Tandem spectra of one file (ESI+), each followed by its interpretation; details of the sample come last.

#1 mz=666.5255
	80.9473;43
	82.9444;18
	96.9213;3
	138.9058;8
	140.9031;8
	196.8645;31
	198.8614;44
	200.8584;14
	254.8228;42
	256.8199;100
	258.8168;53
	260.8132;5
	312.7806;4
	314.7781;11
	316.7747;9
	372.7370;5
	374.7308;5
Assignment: Likely inorganic or metal-containing ion. (p = 0.80). Eluted at 36 s.

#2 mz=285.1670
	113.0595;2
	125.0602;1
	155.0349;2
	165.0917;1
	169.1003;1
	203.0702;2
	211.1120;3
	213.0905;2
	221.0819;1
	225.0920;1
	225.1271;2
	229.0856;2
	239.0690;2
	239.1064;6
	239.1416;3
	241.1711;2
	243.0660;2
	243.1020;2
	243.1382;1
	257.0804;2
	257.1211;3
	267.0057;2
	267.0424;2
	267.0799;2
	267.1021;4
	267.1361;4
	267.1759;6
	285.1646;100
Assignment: Low-mass fragments fit 169.1003 C13H13+. Eluted at 148 s.

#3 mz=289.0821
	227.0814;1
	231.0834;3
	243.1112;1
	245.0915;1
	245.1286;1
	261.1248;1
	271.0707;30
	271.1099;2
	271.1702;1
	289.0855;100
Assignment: Tentative formulas, best first: C14H13N2O5+ (41% of fragment height). Top candidate: [M+H]+ of C14H12N2O5. Neutral losses: H2O to 271.0707. Eluted at 132 s.

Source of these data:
Source given for the study: environmental samples
Mass spectrometer: LTQ Orbitrap Elite
Material: seawater or river water, PPL solid-phase extract
Data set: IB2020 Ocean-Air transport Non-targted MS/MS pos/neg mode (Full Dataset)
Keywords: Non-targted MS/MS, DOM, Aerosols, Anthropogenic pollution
